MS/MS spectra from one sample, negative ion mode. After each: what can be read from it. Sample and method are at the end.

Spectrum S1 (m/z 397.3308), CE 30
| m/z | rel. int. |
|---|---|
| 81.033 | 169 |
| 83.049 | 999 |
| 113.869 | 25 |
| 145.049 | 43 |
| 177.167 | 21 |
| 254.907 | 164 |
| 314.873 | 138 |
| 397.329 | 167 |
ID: C24H45O4-; most likely C24H46O4 as [M-H]-. No structure assigned. Much of the strong signal is not assigned to this ion. Retention 3.6 min.

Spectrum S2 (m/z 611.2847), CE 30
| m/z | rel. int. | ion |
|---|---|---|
| 73.028 | 39 |  |
| 225.102 | 28 |  |
| 281.127 | 21 |  |
| 299.139 | 999 | C17H19N2O3- |
| 611.284 | 91 | C35H39N4O6- (precursor) |
ID: C35H39N4O6-; most likely C35H40N4O6 as [M-H]-. No structure assigned. Likely class: Tetrapyrroles and derivatives. Confidence 0.73. Retention 0.7 min.
Chance of each structure for C35H40N4O6 [M-H]-: C=CC1=C(C)C(=Cc2[nH]c(Cc3[nH]c(C=C4NC(=O)C(C)=C4C=C)c(C)c3CCC(=O)OC)c(CCC(=O)OC)c2C)NC1=O 21%; C=CC1=C(C)C(=O)NC1=Cc1[nH]c(Cc2[nH]c(C=C3NC(=O)C(C)=C3C=C)c(C)c2CCC(=O)OC)c(CCC(=O)OC)c1C 12%; C=CC1=C(C)C(=Cc2[nH]c(Cc3[nH]c(C=C4NC(=O)C(C=C)=C4C)c(C)c3CCC(=O)OC)c(CCC(=O)OC)c2C)NC1=O 5%; not listed 62%

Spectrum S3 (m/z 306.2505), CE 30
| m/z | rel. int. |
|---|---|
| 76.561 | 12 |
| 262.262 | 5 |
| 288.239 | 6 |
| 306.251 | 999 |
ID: The ion is C20H33O2-. What was isolated is the M+1 isotope of that ion. Retention 2.2 min.

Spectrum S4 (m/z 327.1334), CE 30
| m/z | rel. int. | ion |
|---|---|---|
| 83.049 | 7 |  |
| 226.111 | 8 |  |
| 241.096 | 44 | C14H13N2O2- (loss of C4H6O2) |
| 251.117 | 8 | C16H15N2O- (loss of C2H4O3) |
| 253.097 | 8 | C15H13N2O2- (loss of C3H6O2) |
| 254.105 | 12 | C15H14N2O2-• |
| 267.112 | 7 | C16H15N2O2- (loss of C2H4O2) |
| 286.094 | 7 | C15H14N2O4-• |
| 295.107 | 63 | C17H15N2O3- (loss of CH4O) |
| 327.133 | 999 | C18H19N2O4- (precursor) |
ID: Ion formula probably C18H19N2O4-. Confidence 0.65. Retention 0.6 min.

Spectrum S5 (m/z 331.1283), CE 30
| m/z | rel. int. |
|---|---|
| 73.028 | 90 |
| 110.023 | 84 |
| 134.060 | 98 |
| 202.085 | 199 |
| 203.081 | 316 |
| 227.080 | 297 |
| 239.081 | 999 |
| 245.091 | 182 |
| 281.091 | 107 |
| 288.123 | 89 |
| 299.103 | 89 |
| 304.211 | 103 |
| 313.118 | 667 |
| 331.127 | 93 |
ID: Losses from the precursor: H2O to 313.118, C5H7NO3 to 202.085. Retention 0.5 min.

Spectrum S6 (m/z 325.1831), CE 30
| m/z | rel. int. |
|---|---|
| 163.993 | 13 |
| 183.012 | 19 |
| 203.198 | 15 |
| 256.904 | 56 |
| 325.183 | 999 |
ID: Ion formula probably C18H29O3S-. Retention 4.9 min.

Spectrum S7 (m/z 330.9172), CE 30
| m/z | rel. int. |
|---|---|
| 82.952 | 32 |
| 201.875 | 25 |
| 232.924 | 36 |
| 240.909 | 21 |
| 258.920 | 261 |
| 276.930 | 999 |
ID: Reads as inorganic or metal-containing ion. Confidence 0.80. Retention 0.4 min.

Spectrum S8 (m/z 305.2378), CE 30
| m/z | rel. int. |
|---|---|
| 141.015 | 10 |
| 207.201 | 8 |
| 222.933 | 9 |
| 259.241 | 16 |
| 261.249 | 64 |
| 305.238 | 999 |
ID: Ion formula probably C20H31O2-. What was isolated is the M+2 isotope of that ion. Retention 1.8 min.

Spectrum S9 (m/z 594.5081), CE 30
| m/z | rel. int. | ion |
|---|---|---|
| 89.861 | 53 |  |
| 226.127 | 54 |  |
| 235.206 | 96 | C16H27O- |
| 237.222 | 84 |  |
| 254.028 | 54 |  |
| 254.249 | 76 | C16H32NO- |
| 255.234 | 82 |  |
| 261.222 | 108 | C18H29O- |
| 280.264 | 505 | C18H34NO- |
| 296.258 | 66 | C18H34NO2- |
| 366.819 | 59 |  |
| 472.945 | 54 |  |
| 486.466 | 70 | C33H60NO- |
| 534.487 | 999 | C34H64NO3- (loss of C2H4O2) |
ID: A weak lead: Cer 34:2;O2, C34H65NO3, [M+CH3COO]-. Confidence 0.63. Retention 5.1 min.

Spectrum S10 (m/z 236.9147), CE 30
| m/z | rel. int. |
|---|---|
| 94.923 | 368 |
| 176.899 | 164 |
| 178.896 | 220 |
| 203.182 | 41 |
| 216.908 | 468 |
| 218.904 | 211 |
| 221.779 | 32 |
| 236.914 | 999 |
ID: Reads as inorganic or metal-containing ion. Confidence 0.65. Retention 0.4 min.

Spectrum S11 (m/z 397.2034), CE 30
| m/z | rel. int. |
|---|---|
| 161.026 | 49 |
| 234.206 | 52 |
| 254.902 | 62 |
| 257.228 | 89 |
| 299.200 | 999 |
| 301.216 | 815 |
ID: Ranked ion formulas (unconfirmed): C21H33O5S- (score 0.17, explains 73%). Retention 1.4 min.

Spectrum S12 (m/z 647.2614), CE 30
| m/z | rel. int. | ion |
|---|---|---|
| 202.806 | 25 |  |
| 299.138 | 999 | C17H19N2O3- |
| 611.286 | 167 | C35H39N4O6- (loss of HCl) |
ID: Ion formula probably C35H40ClN4O6-. This ion alone may not settle the call. Confidence 0.71. Retention 0.7 min.

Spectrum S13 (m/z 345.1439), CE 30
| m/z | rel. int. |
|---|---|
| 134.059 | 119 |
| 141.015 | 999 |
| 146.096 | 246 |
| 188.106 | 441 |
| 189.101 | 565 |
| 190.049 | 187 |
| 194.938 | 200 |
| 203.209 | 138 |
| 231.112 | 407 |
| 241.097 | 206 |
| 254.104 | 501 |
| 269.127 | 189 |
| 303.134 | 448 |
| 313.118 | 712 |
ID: Losses from the precursor: CH4O to 313.118, C2H2O to 303.134. Retention 0.5 min.

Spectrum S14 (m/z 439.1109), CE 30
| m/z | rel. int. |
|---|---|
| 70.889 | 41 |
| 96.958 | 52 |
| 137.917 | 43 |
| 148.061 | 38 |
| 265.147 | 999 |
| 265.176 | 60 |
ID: Ranked ion formulas (unconfirmed): C15H24N2O11P- (score 0.28, explains 58%). Retention 0.6 min.

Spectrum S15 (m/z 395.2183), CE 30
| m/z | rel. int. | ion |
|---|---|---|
| 132.082 | 67 |  |
| 168.880 | 66 |  |
| 203.228 | 83 |  |
| 283.241 | 382 | C21H31- |
| 313.216 | 260 | C21H29O2- (loss of C2H3NaO2) |
| 327.231 | 999 | C22H31O2- (loss of CHNaO2) |
| 388.977 | 70 |  |
| 395.216 | 531 | C23H32NaO4- (precursor) |
ID: A weak lead: FA 22:6, C22H32O2, [M-H+HCOONa]-. This ion alone may not settle the call. Confidence 0.58. Retention 1.6 min.

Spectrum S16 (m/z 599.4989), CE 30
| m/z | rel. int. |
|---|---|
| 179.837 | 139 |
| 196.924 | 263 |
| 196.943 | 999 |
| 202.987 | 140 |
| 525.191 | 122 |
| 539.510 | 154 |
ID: Reads as inorganic or metal-containing ion. Confidence 0.65. Retention 5.7 min.

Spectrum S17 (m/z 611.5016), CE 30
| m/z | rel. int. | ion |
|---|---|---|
| 199.160 | 26 |  |
| 199.178 | 25 |  |
| 305.247 | 999 | C20H33O2- |
| 305.287 | 36 |  |
ID: Ion formula probably C40H67O4-. Confidence 0.89. Retention 2.2 min.

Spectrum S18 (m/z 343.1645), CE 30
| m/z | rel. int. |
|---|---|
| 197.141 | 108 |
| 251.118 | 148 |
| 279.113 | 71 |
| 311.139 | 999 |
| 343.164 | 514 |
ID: Losses from the precursor: CH4O to 311.139. Ranked ion formulas (unconfirmed): C19H23N2O4- (score 0.86, explains 80%). If right, neutral C19H24N2O4, [M-H]-. Assuming C19H23N2O4-: fragment formulas: 311.139 C18H19N2O3-, 279.113 C17H15N2O2-, 251.118 C16H15N2O-. Retention 0.6 min.

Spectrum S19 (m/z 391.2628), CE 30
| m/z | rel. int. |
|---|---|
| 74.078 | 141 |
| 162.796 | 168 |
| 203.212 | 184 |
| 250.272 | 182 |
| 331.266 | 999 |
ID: Ranked ion formulas (unconfirmed): C19H39N2O4S- (score 0.28, explains 54%). The spectrum may be mixed. Retention 2.8 min.

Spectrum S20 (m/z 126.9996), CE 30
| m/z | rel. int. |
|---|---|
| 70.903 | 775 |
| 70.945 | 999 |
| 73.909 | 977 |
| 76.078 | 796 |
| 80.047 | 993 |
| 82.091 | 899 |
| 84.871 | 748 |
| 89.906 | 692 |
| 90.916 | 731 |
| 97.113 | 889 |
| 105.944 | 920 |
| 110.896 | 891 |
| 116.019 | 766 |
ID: Reads as inorganic or metal-containing ion. Confidence 0.65. Retention 2.9 min.

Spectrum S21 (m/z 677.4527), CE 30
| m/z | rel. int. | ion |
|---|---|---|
| 122.145 | 40 |  |
| 129.823 | 40 |  |
| 195.850 | 38 |  |
| 229.193 | 43 |  |
| 283.241 | 369 | C21H31- |
| 283.867 | 45 |  |
| 327.232 | 999 | C22H31O2- |
| 413.337 | 44 |  |
| 677.451 | 987 | C39H66O7P- (precursor) |
ID: A weak lead: PA O-36:6, C39H67O7P, [M-H]-. Confidence 0.56. Retention 1.6 min.

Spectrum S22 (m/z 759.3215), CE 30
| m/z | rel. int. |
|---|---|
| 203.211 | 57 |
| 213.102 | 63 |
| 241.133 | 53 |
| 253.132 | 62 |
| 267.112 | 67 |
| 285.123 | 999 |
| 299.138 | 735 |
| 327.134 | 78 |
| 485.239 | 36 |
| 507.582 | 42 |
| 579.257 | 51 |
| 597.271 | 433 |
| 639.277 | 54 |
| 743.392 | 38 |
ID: Ranked ion formulas (unconfirmed): C40H47N4O11- (score 0.10, explains 92%). Retention 0.6 min.

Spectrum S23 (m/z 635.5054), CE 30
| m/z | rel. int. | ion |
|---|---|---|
| 199.197 | 27 |  |
| 259.242 | 51 | C19H31- |
| 303.232 | 999 | C20H31O2- |
ID: [M-H]- of C42H68O4; a weak lead is CCC=CCC=CCC=CCC=CCCCCCCC(=O)OC(C=CCC=CCC=CCCCCC)CCCCCCCC(=O)O or something close to it. Confidence 0.61. Retention 1.8 min.
Chance of each structure for C42H68O4 [M-H]-: CCC=CCC=CCC=CCC=CCCCCCCC(=O)OC(C=CCC=CCC=CCCCCC)CCCCCCCC(=O)O 61%; not listed 39%

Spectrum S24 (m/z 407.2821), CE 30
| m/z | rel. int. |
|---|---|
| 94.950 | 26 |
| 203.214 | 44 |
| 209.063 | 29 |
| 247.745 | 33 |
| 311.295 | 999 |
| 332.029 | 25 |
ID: Ranked ion formulas (unconfirmed): C21H43O5S- (score 0.16, explains 62%). Retention 3.8 min.

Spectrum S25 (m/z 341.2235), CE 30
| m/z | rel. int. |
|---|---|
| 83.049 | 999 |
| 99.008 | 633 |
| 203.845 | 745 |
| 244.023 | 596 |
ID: Ion formula probably C20H34ClO2-. This ion alone may not settle the call. Much of the strong signal is not assigned to this ion. Retention 2.2 min.

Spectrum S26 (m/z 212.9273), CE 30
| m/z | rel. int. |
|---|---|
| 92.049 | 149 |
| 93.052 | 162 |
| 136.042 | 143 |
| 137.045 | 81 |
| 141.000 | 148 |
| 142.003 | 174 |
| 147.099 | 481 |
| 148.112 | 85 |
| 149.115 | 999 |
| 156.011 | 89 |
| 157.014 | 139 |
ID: No confident match or formula. The spectrum may be mixed. Retention 6.4 min.

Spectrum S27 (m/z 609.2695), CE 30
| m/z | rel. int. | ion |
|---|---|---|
| 297.123 | 513 | C17H17N2O3- |
| 299.139 | 999 | C17H19N2O3- |
| 304.213 | 23 |  |
| 321.761 | 21 |  |
| 383.164 | 28 |  |
| 503.206 | 24 |  |
| 535.229 | 26 |  |
| 577.242 | 114 | C34H33N4O5- (loss of CH4O) |
| 609.269 | 811 | C35H37N4O6- (precursor) |
ID: Ion formula probably C35H37N4O6-. Confidence 0.80. Retention 1.1 min.

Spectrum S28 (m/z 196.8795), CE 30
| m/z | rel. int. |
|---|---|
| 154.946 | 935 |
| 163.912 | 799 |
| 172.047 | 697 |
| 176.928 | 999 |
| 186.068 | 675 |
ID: Reads as inorganic or metal-containing ion. Confidence 0.65. Retention 6.4 min.

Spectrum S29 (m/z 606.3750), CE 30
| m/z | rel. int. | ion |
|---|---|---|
| 78.957 | 22 |  |
| 199.225 | 28 |  |
| 224.067 | 93 | C7H15NO5P- |
| 307.263 | 999 | C20H35O2- |
| 532.338 | 493 | C27H51NO7P- (loss of C3H6O2) |
ID: A weak lead: LPC 20:2, C28H54NO7P, [M+CH3COO]-. Confidence 0.67. Retention 1.7 min.

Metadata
Organism or sample type: Homo sapiens
Instrument: Thermo Q Exactive Plus Orbitrap
Method: CSH, negative mode
Time: time point 3
Material: jejunum lumen supernatant
Sample: factor: Time point 3
Study: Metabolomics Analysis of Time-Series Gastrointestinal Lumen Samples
